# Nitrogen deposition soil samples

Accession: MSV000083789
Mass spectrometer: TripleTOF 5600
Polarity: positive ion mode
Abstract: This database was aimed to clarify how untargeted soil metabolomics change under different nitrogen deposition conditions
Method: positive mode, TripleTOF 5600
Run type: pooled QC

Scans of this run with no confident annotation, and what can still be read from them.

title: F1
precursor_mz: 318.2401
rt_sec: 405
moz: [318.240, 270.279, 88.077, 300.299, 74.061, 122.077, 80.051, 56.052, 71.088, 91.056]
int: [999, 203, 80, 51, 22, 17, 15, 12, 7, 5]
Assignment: Composition C18H33NNaO2+; not identified further. This ion alone may not settle the call.

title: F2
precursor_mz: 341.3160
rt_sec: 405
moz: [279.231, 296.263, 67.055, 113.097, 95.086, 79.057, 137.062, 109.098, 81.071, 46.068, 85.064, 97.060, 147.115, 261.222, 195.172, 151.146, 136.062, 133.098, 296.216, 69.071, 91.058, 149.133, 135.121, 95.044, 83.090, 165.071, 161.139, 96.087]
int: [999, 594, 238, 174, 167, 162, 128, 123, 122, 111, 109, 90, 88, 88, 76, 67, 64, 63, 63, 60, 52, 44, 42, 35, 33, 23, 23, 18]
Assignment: Ranked ion formulas (unconfirmed): C20H41N2O2+, score 0.17. Fragments with one fitting formula: 81.071 C6H9+, 69.071 C5H9+, 67.055 C5H7+.

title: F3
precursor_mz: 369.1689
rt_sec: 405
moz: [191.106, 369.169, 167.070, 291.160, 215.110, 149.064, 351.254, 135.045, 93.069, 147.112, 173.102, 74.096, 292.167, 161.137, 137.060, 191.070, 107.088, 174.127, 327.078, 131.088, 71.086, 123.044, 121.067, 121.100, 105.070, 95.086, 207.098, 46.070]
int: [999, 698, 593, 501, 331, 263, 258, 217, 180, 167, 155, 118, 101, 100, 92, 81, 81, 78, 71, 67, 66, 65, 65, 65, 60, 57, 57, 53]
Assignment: Best ion formula, uncertain: C22H25O5+.
Assigned peaks: 369.169 precursor; 191.106 C12H15O2+; 191.070 C11H11O3+; 167.070 C9H11O3+; 137.060 C8H9O2+; 135.045 C8H7O2+; 123.044 C7H7O2+; 121.100 C9H13+; 105.070 C8H9+; 95.086 C7H11+; 93.069 C7H9+; 71.086 C5H11+
Possible structures for C22H24O5 [M+H]+ (probability): 4,4-Bis(p-hydroxyphenyl)-3-hexanone diacetate, CCC(=O)C(CC)(c1ccc(OC(C)=O)cc1)c1ccc(OC(C)=O)cc1 (38%); COc1c(O)ccc(C2COc3cc4c(cc3C2)C=CC(C)(C)O4)c1OC (3%); none of these (59%)

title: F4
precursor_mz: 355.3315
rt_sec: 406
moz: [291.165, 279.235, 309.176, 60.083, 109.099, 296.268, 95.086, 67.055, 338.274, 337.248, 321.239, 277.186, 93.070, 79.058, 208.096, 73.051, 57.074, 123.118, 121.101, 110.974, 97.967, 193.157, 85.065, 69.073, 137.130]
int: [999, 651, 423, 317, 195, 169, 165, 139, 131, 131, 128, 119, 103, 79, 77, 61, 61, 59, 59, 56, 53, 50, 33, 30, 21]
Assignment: Best ion formula, uncertain: C21H43N2O2+. This scan alone may not settle the call. Some main peaks are unassigned, so the spectrum may be mixed.

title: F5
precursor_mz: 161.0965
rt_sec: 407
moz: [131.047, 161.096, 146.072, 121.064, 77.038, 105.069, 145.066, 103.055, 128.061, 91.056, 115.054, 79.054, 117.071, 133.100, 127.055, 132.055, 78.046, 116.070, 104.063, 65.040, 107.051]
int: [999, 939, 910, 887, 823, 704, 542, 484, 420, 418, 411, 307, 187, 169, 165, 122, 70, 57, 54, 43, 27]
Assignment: Composition C11H13O+; not identified further.
Assigned peaks: 161.096 precursor; 145.066 C10H9O+ (loss of CH4); 133.100 C10H13+ (loss of CO); 127.055 C10H7+ (loss of CH6O); 121.064 C8H9O+ (loss of C3H4); 117.071 C9H9+ (loss of C2H4O); 115.054 C9H7+ (loss of C2H6O); 105.069 C8H9+ (loss of C3H4O); 103.055 C8H7+ (loss of C3H6O); 91.056 C7H7+ (loss of C4H6O); 79.054 C6H7+ (loss of C5H6O); 77.038 C6H5+ (loss of C5H8O); 65.040 C5H5+ (loss of C6H8O)

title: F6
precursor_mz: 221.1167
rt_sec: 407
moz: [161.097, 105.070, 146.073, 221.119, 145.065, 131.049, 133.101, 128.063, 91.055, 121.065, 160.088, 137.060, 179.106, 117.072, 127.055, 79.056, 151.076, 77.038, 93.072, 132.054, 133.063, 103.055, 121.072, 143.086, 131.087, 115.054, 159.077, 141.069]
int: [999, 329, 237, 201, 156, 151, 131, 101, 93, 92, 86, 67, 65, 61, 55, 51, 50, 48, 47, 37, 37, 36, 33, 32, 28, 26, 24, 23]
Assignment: Composition C13H17O3+; not identified further. This scan alone may not settle the call.
Assigned peaks: 221.119 precursor; 179.106 C11H15O2+ (loss of C2H2O); 161.097 C11H13O+ (loss of C2H4O2); 151.076 C9H11O2+ (loss of C4H6O); 145.065 C10H9O+ (loss of C3H8O2); 137.060 C8H9O2+ (loss of C5H8O); 133.101 C10H13+ (loss of C3H4O3); 131.049 C9H7O+ (loss of C4H10O2); 127.055 C10H7+ (loss of C3H10O3); 121.065 C8H9O+; 117.072 C9H9+; 105.070 C8H9+; 91.055 C7H7+; 77.038 C6H5+

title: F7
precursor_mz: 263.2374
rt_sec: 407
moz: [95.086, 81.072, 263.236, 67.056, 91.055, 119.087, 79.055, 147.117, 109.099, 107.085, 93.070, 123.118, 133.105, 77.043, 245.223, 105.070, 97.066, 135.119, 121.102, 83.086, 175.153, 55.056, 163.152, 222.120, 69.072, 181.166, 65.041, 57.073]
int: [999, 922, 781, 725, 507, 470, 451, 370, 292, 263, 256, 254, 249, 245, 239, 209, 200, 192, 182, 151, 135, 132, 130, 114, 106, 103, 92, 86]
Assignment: Best ion formula, uncertain: C18H31O+.
Assigned peaks: 263.236 precursor; 147.117 C11H15+; 135.119 C10H15+; 123.118 C9H15+; 121.102 C9H13+; 119.087 C9H11+; 107.085 C8H11+; 105.070 C8H9+; 97.066 C6H9O+; 95.086 C7H11+; 93.070 C7H9+; 91.055 C7H7+; 83.086 C6H11+; 79.055 C6H7+

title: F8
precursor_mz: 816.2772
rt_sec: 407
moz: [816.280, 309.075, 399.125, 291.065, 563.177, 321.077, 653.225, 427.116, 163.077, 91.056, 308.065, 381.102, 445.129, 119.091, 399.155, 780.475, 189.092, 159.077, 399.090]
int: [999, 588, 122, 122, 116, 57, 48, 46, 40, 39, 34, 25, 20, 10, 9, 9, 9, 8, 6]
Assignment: Best ion formula, uncertain: C50H42NO10+.
Assigned peaks: 816.280 precursor; 563.177 C34H27O8+; 321.077 C19H13O5+; 309.075 C18H13O5+; 308.065 C10H14NO10+; 291.065 C18H11O4+; 163.077 C10H11O2+; 91.056 C7H7+
Possible structures for C50H38O10 [M+NH4]+ (probability): O=C(Cc1ccccc1)Oc1c(OC(=O)Cc2ccccc2)c(-c2ccc(O)cc2)c(OC(=O)Cc2ccccc2)c(OC(=O)Cc2ccccc2)c1-c1ccc(O)cc1 (51%); none of these (49%)

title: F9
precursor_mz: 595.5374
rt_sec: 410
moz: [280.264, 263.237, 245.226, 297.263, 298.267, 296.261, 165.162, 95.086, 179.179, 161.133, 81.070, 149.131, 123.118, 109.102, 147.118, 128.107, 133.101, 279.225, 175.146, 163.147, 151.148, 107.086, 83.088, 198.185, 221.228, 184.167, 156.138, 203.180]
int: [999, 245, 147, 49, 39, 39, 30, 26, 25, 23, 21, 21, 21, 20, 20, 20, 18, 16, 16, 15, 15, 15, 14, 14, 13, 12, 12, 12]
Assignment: Best ion formula, uncertain: C36H71N2O4+.
Assigned peaks: 280.264 C18H34NO+; 263.237 C18H31O+

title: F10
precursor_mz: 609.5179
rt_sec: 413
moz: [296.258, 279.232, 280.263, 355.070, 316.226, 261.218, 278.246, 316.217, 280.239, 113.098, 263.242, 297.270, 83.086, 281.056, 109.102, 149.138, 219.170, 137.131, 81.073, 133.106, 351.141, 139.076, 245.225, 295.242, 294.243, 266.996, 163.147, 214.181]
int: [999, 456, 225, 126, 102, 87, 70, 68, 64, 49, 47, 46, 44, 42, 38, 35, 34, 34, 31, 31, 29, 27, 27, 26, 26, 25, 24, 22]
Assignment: Ranked ion formulas (unconfirmed): C36H69N2O5+, score 0.17.

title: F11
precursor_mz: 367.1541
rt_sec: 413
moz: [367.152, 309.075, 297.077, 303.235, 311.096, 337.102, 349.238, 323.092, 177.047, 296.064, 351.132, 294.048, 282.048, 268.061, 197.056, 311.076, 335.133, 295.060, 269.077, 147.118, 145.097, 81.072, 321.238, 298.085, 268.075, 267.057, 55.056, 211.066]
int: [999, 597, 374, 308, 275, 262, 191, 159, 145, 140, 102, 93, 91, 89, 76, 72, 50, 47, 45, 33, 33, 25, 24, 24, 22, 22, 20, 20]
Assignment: Composition C22H23O5+; not identified further. This scan alone may not settle the call.

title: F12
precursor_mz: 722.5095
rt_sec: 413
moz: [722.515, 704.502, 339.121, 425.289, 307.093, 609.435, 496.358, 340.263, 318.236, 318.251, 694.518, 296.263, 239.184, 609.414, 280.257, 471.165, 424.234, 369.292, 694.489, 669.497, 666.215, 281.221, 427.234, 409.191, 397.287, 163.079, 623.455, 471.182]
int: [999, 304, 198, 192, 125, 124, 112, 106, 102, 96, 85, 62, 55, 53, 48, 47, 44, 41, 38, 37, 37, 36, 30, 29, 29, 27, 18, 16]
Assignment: Neutral losses: H2O to 704.502, CO to 694.518.

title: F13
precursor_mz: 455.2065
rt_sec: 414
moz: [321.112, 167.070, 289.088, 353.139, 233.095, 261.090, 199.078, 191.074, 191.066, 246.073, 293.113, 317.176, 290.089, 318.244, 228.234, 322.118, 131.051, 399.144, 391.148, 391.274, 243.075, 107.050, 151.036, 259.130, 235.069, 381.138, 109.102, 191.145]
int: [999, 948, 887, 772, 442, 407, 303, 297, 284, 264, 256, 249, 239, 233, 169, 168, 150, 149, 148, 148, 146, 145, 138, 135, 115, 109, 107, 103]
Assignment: Best ion formula, uncertain: C26H31O7+.
Assigned peaks: 399.144 C22H23O7+ (loss of C4H8); 381.138 C22H21O6+ (loss of C4H10O); 353.139 C21H21O5+; 321.112 C20H17O4+; 317.176 C19H25O4+; 261.090 C18H13O2+; 233.095 C17H13O+; 199.078 C13H11O2+; 191.145 C13H19O+; 167.070 C9H11O3+; 131.051 C9H7O+; 109.102 C8H13+; 107.050 C7H7O+

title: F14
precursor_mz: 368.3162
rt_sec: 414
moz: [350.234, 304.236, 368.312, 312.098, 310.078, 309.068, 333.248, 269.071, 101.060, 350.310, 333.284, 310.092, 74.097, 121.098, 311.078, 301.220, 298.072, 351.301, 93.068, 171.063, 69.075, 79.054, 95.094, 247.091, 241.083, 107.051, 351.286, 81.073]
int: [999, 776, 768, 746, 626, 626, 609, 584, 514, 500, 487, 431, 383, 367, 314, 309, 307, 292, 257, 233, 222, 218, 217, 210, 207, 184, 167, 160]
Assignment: Fragments with one fitting formula: 74.097 C4H12N+.

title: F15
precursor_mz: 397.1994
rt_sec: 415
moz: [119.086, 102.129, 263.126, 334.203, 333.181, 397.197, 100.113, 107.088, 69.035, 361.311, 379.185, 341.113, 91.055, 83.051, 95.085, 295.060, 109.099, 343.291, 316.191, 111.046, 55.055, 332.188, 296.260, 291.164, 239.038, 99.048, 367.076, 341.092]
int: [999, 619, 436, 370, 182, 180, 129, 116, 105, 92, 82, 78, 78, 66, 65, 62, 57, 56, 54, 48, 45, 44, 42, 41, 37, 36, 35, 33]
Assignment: Best ion formula, uncertain: C24H29O5+. This scan alone may not settle the call.
Assigned peaks: 397.197 precursor; 263.126 C15H19O4+; 119.086 C9H11+; 111.046 C6H7O2+; 95.085 C7H11+; 91.055 C7H7+; 69.035 C4H5O+; 55.055 C4H7+

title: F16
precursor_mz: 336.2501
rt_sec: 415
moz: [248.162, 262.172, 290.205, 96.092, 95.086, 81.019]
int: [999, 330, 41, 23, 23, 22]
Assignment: Best ion formula, uncertain: C18H35NNaO3+. This ion alone may not settle the call.
Assigned peaks: 248.162 C13H23NNaO2+ (loss of C5H12O)

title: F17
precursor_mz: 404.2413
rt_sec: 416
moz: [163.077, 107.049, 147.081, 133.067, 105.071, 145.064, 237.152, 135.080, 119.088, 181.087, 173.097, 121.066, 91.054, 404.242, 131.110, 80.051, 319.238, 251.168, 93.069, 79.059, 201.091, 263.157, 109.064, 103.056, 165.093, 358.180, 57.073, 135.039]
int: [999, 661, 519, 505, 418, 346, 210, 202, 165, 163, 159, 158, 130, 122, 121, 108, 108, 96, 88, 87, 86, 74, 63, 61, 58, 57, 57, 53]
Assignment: C23H34NO5+; most likely C23H33NO5 as [M+H]+. No structure assigned.
Assigned peaks: 404.242 precursor; 201.091 C13H13O2+; 181.087 C10H13O3+; 173.097 C12H13O+; 165.093 C10H13O2+; 163.077 C10H11O2+; 147.081 C10H11O+; 145.064 C10H9O+; 135.080 C9H11O+; 133.067 C9H9O+; 121.066 C8H9O+; 109.064 C7H9O+; 107.049 C7H7O+; 105.071 C8H9+; 103.056 C8H7+; 93.069 C7H9+; 91.054 C7H7+; 80.051 C5H6N+

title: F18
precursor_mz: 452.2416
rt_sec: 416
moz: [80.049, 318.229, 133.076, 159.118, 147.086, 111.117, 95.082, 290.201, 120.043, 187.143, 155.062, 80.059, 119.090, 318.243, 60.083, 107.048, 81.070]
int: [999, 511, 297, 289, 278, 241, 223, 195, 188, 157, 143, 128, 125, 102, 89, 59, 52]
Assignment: Fragments with one fitting formula: 111.117 C8H15+, 60.083 C3H10N+.

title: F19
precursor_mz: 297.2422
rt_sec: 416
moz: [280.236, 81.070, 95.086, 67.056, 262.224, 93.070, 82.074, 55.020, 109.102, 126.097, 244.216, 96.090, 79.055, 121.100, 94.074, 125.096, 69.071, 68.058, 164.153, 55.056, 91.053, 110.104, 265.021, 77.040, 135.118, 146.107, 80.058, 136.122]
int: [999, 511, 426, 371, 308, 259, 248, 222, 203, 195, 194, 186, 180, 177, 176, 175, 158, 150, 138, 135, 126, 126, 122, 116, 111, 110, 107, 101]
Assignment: Composition C18H33O3+; not identified further.
